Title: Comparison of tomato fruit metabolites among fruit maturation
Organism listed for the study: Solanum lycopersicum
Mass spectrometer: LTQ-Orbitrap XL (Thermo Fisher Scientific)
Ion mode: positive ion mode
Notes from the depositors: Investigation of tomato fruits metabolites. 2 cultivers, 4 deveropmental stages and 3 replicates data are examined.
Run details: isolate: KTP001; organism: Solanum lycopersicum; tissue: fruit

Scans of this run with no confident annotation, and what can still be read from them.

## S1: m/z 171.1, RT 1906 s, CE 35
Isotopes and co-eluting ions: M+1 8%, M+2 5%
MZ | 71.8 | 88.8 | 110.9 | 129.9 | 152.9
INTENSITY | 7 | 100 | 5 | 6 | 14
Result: Ion formula probably C9H19N2O+. The call may need more than this one scan.

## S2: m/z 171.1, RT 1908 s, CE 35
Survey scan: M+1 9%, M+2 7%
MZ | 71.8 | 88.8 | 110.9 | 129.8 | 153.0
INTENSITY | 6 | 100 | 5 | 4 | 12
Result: Ion formula probably C9H19N2O+. The call may need more than this one scan.

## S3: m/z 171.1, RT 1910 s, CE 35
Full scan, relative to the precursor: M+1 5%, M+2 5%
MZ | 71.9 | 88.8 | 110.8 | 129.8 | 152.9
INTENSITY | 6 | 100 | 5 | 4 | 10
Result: Ion formula probably C9H19N2O+. The call may need more than this one scan.

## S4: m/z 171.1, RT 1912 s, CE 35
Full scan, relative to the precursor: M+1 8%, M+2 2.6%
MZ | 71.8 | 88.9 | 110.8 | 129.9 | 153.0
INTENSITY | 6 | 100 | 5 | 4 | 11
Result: Ion formula probably C9H19N2O+. The call may need more than this one scan.

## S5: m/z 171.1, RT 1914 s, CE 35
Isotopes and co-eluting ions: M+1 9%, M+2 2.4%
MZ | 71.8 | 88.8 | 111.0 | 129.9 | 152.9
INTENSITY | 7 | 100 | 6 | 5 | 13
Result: Ion formula probably C9H19N2O+. The call may need more than this one scan.

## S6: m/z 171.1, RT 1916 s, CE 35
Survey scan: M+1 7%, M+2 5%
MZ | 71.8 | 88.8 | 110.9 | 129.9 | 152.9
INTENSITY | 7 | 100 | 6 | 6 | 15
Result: Ion formula probably C9H19N2O+. The call may need more than this one scan.

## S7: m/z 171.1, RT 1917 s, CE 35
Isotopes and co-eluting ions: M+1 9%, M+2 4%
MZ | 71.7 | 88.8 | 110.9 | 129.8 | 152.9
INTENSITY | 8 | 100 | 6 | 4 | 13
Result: Ion formula probably C9H19N2O+. The call may need more than this one scan.

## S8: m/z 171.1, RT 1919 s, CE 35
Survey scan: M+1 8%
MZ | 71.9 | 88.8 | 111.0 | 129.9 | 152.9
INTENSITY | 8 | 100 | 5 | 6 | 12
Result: Ion formula probably C9H19N2O+. The call may need more than this one scan.

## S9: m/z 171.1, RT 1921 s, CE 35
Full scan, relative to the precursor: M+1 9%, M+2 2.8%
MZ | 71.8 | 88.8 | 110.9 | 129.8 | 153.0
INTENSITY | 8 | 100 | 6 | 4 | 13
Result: Ion formula probably C9H19N2O+. The call may need more than this one scan.

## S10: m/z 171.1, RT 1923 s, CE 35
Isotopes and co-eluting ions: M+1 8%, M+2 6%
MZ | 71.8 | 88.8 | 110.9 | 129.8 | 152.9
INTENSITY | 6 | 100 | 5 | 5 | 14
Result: Ion formula probably C9H19N2O+. The call may need more than this one scan.

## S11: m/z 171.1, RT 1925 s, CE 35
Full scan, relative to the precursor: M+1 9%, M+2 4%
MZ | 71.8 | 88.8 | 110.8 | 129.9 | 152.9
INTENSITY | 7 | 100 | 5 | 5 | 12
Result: Ion formula probably C9H19N2O+. The call may need more than this one scan.

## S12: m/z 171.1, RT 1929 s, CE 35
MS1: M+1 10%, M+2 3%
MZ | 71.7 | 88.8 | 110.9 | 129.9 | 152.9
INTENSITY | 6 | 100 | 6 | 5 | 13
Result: Ion formula probably C9H19N2O+. The call may need more than this one scan.

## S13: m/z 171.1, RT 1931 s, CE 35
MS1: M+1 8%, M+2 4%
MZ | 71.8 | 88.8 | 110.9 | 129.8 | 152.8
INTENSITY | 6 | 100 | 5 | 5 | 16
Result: Ion formula probably C9H19N2O+. The call may need more than this one scan.

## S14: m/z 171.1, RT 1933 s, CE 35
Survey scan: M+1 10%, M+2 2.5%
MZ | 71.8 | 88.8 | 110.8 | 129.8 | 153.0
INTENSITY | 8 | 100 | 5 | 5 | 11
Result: Ion formula probably C9H19N2O+. The call may need more than this one scan.

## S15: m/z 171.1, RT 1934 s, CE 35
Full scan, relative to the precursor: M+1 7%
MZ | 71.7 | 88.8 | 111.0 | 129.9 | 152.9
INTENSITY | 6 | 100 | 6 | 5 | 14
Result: Ion formula probably C9H19N2O+. The call may need more than this one scan.

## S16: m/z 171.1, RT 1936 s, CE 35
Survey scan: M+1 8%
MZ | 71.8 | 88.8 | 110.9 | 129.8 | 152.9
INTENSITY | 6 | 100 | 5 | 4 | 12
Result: Ion formula probably C9H19N2O+. The call may need more than this one scan.

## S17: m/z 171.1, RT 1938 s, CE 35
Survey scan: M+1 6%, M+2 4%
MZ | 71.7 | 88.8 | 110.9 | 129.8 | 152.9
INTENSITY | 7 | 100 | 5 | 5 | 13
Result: Ion formula probably C9H19N2O+. The call may need more than this one scan.

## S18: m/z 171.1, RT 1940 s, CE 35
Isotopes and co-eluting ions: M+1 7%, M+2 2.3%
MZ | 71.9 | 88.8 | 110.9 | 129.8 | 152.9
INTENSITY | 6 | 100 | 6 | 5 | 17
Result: Ion formula probably C9H19N2O+. The call may need more than this one scan.

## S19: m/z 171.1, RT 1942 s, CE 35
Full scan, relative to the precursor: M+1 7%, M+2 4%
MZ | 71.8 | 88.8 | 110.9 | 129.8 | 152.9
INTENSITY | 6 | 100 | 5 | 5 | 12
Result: Ion formula probably C9H19N2O+. The call may need more than this one scan.

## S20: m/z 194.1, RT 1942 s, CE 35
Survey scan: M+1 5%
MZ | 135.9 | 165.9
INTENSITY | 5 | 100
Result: Ion formula probably C10H12NO3+. The call may need more than this one scan.

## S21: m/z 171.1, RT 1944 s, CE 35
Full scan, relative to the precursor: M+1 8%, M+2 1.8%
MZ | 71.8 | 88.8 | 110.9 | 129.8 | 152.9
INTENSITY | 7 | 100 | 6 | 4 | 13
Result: Ion formula probably C9H19N2O+. The call may need more than this one scan.

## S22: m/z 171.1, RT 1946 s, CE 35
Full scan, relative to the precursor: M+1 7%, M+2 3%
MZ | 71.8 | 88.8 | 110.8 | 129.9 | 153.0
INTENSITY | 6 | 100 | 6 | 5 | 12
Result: Ion formula probably C9H19N2O+. The call may need more than this one scan.

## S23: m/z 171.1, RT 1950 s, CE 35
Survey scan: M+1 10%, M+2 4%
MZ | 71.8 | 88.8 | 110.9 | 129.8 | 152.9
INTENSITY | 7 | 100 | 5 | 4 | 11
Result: Ion formula probably C9H19N2O+. The call may need more than this one scan.

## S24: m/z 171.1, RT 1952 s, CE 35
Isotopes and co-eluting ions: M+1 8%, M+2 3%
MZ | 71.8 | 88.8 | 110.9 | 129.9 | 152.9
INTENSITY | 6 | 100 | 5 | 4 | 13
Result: Ion formula probably C9H19N2O+. The call may need more than this one scan.

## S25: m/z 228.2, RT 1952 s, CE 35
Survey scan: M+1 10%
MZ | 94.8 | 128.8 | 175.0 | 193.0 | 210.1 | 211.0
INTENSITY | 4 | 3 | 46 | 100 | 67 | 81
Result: Ion formula probably C13H26NO2+. The call may need more than this one scan.
